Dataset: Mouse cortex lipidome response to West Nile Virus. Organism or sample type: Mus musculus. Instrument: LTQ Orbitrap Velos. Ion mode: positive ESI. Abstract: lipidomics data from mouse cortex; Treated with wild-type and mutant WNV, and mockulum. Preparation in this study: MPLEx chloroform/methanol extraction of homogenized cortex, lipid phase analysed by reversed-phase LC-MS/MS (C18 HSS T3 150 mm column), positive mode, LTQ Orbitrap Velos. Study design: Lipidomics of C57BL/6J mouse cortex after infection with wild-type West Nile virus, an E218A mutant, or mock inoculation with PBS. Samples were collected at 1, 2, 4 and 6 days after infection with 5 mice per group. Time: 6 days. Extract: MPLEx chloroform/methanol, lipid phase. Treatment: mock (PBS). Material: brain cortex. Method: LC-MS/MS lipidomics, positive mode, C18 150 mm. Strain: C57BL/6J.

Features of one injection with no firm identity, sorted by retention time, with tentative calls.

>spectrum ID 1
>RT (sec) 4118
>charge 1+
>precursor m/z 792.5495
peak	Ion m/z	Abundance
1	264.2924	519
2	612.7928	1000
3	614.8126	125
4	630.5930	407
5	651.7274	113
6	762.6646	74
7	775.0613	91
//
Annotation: Tentative composition C45H79NO8P+.

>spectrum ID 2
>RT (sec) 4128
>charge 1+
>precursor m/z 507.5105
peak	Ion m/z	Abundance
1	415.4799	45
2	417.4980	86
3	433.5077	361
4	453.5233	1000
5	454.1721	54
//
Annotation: Tentative composition C34H67O2+. This scan alone may not settle the call. Much of the strong signal is not assigned to this ion.

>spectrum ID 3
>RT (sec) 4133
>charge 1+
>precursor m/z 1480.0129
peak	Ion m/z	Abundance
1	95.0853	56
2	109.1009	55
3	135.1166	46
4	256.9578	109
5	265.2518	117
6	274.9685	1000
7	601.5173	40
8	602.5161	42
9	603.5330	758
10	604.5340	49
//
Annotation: Likely formula C81H150O17P2 ([M+Na]+, ion C81H150NaO17P2+). Likely class: Glycerophospholipids. Estimated probability 0.74.
Fragment ions: 274.9685 C3H10NaO9P2+; 265.2518 C18H33O+; 256.9578 C3H8NaO8P2+; 135.1166 C10H15+; 109.1009 C8H13+; 95.0853 C7H11+

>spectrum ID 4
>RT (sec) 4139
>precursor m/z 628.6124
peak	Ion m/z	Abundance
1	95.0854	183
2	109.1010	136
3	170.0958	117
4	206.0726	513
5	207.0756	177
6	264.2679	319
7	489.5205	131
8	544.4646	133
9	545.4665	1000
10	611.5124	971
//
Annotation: Low-mass fragments fit 170.0958 C12H12N+, 109.1010 C8H13+, 95.0854 C7H11+. No formula scored well. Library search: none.

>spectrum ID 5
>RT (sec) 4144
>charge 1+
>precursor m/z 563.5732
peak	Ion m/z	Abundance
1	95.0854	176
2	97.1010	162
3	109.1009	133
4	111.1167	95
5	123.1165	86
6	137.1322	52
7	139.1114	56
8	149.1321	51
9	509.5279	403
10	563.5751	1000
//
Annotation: Reads as inorganic or metal-containing ion. This scan alone may not settle the call. Estimated probability 0.78.

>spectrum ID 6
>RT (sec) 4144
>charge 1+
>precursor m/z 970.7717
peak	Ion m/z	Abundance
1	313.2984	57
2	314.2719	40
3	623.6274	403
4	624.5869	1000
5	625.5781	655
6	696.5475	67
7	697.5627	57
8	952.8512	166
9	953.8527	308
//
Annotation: The ion is C63H102NO6+. What was isolated is the M+2 isotope of that ion.

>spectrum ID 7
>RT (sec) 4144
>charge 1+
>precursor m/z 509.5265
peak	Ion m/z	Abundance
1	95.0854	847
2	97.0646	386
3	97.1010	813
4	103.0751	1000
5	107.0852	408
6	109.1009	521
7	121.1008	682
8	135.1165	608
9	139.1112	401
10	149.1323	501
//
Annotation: Tentatively Methyl Tritriacontanoate, CCCCCCCCCCCCCCCCCCCCCCCCCCCCCCCCC(=O)OC or a related isomer (C34H68O2, [M+H]+). Estimated probability 0.51.
Fragment ions: 149.1323 C11H17+; 139.1112 C9H15O+; 135.1165 C10H15+; 121.1008 C9H13+; 109.1009 C8H13+; 107.0852 C8H11+; 103.0751 C5H11O2+; 97.1010 C7H13+; 97.0646 C6H9O+; 95.0854 C7H11+
Chance of each structure for C34H68O2 [M+H]+: Methyl Tritriacontanoate, CCCCCCCCCCCCCCCCCCCCCCCCCCCCCCCCC(=O)OC, p=14%; decyl tetracosanoate, CCCCCCCCCCCCCCCCCCCCCCCC(=O)OCCCCCCCCCC, p=8%; octyl hexacosanoate, CCCCCCCCCCCCCCCCCCCCCCCCCC(=O)OCCCCCCCC, p=6%; other, p=72%

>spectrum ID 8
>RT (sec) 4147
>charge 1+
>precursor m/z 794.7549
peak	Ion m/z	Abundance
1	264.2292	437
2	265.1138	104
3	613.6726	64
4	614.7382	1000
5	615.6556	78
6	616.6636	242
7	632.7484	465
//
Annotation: Tentative composition C50H100NO5+. This scan alone may not settle the call.

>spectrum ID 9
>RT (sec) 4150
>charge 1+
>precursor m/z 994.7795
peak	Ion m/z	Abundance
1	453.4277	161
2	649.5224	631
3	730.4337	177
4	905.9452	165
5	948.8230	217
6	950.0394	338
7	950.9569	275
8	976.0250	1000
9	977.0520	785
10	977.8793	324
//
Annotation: Tentative composition C65H104NO6+.

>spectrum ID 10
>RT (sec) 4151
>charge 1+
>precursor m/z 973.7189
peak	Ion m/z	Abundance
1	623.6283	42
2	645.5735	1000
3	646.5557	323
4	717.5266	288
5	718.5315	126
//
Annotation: Tentative composition C63H98NaO6+. This scan alone may not settle the call.

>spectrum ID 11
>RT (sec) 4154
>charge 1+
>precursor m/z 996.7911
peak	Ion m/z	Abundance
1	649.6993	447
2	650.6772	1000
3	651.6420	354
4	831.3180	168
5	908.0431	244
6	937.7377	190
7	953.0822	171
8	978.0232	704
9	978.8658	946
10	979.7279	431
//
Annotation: Tentative composition C65H106NO6+. This scan alone may not settle the call.

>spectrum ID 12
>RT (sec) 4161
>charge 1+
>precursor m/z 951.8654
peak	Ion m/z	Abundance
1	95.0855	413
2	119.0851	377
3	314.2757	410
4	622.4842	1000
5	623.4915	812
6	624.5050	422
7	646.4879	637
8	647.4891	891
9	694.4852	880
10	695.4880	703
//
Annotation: Low-mass fragments fit 119.0851 C9H11+, 95.0855 C7H11+. No formula scored well. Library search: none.

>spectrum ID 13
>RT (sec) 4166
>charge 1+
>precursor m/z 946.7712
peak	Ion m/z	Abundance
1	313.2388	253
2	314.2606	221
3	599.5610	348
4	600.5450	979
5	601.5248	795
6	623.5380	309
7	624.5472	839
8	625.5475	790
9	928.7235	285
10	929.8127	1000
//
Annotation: Tentative composition C61H102NO6+. What was isolated is the M+2 isotope of that ion. Estimated probability 0.72.

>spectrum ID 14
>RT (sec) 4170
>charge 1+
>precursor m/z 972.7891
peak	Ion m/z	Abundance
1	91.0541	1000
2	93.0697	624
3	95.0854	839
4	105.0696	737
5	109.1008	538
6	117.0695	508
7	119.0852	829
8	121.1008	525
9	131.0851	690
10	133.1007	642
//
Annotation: Low-mass fragments fit 133.1007 C10H13+, 131.0851 C10H11+, 121.1008 C9H13+, 119.0852 C9H11+, 117.0695 C9H9+, 109.1008 C8H13+, 105.0696 C8H9+, 95.0854 C7H11+, 93.0697 C7H9+, 91.0541 C7H7+. Often a marker: 91.0541 (benzyl or tropylium); isomers are possible. No formula scored well. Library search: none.

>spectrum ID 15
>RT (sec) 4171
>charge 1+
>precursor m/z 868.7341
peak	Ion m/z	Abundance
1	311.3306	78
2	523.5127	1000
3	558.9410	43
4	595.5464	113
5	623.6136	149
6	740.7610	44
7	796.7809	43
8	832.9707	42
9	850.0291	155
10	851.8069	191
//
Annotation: Tentative composition C55H98NO6+.

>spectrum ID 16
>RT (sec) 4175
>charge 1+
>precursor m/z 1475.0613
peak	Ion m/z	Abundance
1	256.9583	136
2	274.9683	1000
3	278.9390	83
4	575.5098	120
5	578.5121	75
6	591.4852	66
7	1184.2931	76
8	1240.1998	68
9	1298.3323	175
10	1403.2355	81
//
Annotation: Tentative composition C81H154NO17P2+. Estimated probability 0.71.
Fragment ions: 278.9390 C3H4O13P+

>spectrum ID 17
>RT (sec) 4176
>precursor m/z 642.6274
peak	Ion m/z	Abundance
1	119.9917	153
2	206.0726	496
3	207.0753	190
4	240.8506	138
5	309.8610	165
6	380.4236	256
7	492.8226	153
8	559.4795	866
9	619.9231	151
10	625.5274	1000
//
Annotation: Tentative composition C40H82NO4+. What was isolated is the M+2 isotope of that ion.

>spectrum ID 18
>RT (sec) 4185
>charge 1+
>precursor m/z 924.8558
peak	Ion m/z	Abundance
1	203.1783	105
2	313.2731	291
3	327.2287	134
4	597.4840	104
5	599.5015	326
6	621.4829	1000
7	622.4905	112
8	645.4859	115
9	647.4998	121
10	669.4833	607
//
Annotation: No formula scored well. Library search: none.

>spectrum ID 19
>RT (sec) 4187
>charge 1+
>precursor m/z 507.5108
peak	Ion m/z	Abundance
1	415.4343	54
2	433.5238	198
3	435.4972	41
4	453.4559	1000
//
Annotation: Tentative composition C34H67O2+. This scan alone may not settle the call. Much of the strong signal is not assigned to this ion.

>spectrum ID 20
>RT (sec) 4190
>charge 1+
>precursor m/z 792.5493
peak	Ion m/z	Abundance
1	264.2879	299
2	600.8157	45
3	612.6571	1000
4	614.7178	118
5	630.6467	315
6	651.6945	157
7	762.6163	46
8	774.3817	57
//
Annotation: Tentative composition C45H79NO8P+. Much of the strong signal is not assigned to this ion.

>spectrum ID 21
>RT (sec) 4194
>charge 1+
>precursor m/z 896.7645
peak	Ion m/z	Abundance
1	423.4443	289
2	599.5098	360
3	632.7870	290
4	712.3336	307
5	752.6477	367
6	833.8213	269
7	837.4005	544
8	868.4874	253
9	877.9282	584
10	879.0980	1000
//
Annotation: The ion is C57H102NO6+.

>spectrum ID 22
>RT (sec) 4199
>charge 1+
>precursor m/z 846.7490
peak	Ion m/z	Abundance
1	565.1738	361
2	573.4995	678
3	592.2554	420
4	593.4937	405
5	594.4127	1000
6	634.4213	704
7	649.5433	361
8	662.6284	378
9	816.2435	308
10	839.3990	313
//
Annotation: The ion is C53H100NO6+. This scan alone may not settle the call.

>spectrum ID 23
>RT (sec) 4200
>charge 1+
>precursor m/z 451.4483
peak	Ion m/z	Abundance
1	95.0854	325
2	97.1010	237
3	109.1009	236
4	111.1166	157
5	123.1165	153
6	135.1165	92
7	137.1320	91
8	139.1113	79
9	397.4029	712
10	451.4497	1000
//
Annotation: Tentative formulas, best first: C30H59O2+ (score 0.87, explains 97%). Under C30H59O2+: assigned ions: 397.4029 C26H53O2+, 139.1113 C9H15O+, 137.1320 C10H17+, 135.1165 C10H15+, 123.1165 C9H15+, 111.1166 C8H15+, 109.1009 C8H13+, 97.1010 C7H13+, 95.0854 C7H11+. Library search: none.

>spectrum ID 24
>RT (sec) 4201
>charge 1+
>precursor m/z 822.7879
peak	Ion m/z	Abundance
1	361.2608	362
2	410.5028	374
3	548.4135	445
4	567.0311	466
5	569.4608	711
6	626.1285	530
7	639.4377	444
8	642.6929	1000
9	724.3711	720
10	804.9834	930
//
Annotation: Tentative composition C52H104NO5+. This scan alone may not settle the call.

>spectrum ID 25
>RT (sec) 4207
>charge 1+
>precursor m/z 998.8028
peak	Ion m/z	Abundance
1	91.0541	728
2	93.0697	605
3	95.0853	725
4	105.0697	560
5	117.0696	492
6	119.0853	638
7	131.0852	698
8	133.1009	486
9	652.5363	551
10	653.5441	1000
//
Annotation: Tentative composition C65H106NO6+. What was isolated is the M+2 isotope of that ion. Estimated probability 0.52.

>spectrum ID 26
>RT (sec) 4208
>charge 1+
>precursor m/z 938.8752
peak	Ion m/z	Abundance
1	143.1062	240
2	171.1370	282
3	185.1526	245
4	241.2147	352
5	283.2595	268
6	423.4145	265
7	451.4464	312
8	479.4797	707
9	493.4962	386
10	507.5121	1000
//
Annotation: Low-mass fragments fit 143.1062 C8H15O2+. No formula scored well. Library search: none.

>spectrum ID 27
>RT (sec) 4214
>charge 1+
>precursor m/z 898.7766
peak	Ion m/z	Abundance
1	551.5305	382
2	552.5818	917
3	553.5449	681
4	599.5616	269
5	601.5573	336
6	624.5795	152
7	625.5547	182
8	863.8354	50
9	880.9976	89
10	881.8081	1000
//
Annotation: Tentative composition C57H104NO6+. This scan alone may not settle the call.

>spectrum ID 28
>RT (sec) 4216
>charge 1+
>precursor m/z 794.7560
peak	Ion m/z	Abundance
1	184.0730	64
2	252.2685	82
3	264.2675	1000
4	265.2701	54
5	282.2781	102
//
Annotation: Likely formula C50H99NO5 ([M+H]+, ion C50H100NO5+). Estimated probability 0.79.
Fragment ions: 282.2781 C18H36NO+; 264.2675 C18H34N+; 252.2685 C17H34N+
Chance of each structure for C50H99NO5 [M+H]+: CCCCCCCCCCCCCC=CC(O)C(CO)NC(=O)CCCCCCCCCCCCCCCOCCCCCCCCCCCCCCCCO, p=17%; CCCCCCCCCCCCCC=CC(O)C(CO)NC(=O)CCCCCCCCCCCCCCCCCCCCCCCCCCCCCOCCO (in silico), p=4%; other, p=79%

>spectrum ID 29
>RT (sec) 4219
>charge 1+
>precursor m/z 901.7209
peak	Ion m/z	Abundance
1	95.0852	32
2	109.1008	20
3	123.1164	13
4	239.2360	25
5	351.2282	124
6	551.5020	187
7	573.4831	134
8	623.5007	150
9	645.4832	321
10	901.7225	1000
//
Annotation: Tentative composition C57H98NaO6+.
Fragment ions: 901.7225 C57H98NaO6+ precursor; 645.4832 C41H66NaO4+; 573.4831 C35H66NaO4+; 351.2282 C22H32NaO2+; 239.2360 C16H31O+; 123.1164 C9H15+; 109.1008 C8H13+; 95.0852 C7H11+

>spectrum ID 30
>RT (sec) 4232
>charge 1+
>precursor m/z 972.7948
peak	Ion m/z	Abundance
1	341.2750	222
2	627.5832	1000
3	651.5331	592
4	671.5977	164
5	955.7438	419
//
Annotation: Tentative composition C63H106NO6+.
Fragment ions: 671.5977 C44H79O4+; 651.5331 C43H71O4+; 627.5832 C46H75+

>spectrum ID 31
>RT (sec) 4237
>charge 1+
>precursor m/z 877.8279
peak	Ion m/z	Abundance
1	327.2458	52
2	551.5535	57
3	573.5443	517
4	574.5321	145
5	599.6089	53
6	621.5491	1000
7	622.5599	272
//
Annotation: Tentative composition C55H109N2O5+. Another ion of the same compound would help confirm this.

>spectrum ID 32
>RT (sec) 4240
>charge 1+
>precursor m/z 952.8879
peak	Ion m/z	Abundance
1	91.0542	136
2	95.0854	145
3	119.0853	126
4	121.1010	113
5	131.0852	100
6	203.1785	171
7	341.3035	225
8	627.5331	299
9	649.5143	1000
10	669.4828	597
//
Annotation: Low-mass fragments fit 131.0852 C10H11+, 121.1010 C9H13+, 119.0853 C9H11+, 95.0854 C7H11+, 91.0542 C7H7+. No formula scored well. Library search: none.

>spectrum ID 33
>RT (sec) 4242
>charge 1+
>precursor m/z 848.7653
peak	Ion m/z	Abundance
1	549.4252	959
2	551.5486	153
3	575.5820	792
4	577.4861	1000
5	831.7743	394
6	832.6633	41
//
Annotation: Tentative composition C53H102NO6+.

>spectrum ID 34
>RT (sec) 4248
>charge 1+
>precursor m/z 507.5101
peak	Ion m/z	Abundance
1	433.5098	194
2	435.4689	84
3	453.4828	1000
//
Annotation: Tentative composition C34H67O2+. This scan alone may not settle the call.
